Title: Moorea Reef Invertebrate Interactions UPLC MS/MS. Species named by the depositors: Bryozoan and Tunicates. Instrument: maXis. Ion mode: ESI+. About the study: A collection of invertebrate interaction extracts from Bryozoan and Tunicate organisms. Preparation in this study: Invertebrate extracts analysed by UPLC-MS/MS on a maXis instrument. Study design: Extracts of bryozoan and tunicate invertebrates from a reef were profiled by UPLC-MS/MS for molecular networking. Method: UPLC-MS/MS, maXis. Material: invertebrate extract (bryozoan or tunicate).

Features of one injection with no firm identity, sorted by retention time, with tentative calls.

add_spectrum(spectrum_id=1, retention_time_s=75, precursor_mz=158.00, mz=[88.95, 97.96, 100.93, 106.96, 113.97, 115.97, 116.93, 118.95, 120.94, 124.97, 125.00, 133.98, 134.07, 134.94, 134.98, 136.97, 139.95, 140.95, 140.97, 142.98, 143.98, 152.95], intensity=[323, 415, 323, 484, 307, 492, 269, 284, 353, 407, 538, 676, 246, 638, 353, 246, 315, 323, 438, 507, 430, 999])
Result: Reads as inorganic or metal-containing ion.

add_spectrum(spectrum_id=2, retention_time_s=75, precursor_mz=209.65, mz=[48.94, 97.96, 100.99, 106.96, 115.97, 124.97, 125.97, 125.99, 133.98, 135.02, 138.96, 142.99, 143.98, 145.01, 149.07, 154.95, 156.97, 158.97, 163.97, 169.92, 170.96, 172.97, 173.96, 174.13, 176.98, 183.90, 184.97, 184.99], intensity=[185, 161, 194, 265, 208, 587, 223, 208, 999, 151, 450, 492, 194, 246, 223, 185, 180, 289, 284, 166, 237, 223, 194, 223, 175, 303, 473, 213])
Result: Reads as inorganic or metal-containing ion.

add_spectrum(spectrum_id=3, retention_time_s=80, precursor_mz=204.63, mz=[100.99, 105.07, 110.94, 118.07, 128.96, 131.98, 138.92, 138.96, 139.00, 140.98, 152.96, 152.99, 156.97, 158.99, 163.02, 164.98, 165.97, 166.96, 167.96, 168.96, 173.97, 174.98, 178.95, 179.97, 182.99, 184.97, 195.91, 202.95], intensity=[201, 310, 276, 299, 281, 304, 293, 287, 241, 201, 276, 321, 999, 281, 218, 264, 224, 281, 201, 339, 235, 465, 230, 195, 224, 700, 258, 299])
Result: Reads as inorganic or metal-containing ion.

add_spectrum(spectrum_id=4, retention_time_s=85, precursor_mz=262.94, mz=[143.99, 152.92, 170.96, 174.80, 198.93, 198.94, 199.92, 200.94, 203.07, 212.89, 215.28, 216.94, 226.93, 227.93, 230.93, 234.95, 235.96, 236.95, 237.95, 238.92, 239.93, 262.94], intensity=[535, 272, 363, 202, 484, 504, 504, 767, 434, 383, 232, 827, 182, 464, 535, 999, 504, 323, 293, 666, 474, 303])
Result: Reads as inorganic or metal-containing ion.

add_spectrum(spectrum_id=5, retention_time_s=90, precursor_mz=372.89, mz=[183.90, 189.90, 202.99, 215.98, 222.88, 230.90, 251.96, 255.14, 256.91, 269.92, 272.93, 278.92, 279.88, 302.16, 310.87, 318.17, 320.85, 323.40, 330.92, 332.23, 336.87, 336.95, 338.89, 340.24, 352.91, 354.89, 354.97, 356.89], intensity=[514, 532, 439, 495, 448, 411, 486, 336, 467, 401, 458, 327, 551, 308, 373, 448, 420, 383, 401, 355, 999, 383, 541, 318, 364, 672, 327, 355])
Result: Reads as inorganic or metal-containing ion.

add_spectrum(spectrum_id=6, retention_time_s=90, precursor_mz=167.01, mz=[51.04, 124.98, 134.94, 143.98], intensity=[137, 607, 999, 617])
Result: Reads as inorganic or metal-containing ion.

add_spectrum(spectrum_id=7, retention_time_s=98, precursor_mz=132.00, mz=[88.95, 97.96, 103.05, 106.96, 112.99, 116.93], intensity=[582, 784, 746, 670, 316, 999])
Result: Reads as inorganic or metal-containing ion.

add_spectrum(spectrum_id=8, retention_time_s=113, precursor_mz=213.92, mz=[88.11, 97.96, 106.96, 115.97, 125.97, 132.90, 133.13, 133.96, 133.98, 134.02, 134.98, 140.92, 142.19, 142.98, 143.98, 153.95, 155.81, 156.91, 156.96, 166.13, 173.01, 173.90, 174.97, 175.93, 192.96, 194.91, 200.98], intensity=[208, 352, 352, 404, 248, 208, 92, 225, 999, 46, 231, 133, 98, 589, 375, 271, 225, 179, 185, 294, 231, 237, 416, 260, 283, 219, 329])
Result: Reads as inorganic or metal-containing ion.

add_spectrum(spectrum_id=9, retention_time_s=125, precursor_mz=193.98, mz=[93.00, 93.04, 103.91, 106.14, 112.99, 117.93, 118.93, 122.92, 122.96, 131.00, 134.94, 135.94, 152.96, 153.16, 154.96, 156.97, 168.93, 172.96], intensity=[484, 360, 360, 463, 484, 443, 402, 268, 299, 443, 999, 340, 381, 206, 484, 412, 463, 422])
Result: Reads as inorganic or metal-containing ion.

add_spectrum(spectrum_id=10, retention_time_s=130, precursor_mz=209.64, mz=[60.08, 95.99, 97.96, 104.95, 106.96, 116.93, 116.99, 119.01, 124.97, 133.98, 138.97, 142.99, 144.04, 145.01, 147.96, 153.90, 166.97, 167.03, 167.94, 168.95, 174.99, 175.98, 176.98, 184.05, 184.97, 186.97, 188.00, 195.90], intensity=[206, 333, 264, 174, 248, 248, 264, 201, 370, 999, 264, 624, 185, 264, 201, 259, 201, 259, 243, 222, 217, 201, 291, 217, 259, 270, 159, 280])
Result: Reads as inorganic or metal-containing ion.

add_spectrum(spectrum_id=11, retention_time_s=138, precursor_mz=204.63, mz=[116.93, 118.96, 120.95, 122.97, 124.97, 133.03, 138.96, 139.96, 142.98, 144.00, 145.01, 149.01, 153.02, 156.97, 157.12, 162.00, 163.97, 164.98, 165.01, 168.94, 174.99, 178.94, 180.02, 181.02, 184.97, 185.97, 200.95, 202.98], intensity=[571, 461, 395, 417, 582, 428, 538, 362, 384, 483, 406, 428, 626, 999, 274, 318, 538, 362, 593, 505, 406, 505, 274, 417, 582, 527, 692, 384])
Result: Reads as inorganic or metal-containing ion.

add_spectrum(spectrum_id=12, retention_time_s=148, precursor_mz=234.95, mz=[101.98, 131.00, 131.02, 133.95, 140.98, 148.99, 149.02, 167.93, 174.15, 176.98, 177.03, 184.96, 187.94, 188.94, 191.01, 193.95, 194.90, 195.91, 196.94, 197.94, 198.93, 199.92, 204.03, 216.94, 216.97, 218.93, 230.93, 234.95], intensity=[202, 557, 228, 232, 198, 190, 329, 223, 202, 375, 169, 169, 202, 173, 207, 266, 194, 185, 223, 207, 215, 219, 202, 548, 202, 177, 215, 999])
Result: Reads as inorganic or metal-containing ion.

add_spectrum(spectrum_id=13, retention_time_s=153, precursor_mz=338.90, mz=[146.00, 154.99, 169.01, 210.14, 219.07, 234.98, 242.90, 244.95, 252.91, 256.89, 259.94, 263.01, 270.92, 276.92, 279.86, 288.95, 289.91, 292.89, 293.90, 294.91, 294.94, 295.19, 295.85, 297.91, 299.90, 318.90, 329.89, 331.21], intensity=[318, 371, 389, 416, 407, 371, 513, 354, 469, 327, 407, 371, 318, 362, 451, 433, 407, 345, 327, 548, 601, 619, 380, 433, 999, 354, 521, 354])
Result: Reads as inorganic or metal-containing ion.

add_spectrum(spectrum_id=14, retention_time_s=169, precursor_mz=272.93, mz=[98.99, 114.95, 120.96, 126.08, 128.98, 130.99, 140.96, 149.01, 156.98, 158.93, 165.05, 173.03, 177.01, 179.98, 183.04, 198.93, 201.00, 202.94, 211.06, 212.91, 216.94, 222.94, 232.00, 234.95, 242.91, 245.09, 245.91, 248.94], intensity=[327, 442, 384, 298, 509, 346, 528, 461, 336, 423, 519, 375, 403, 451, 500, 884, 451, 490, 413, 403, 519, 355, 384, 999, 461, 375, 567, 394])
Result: Reads as inorganic or metal-containing ion.

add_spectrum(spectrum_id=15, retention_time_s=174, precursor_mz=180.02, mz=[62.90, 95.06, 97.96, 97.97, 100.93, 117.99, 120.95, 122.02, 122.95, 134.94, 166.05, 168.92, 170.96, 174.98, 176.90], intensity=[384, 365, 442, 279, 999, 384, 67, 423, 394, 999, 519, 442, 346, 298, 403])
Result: Reads as inorganic or metal-containing ion.
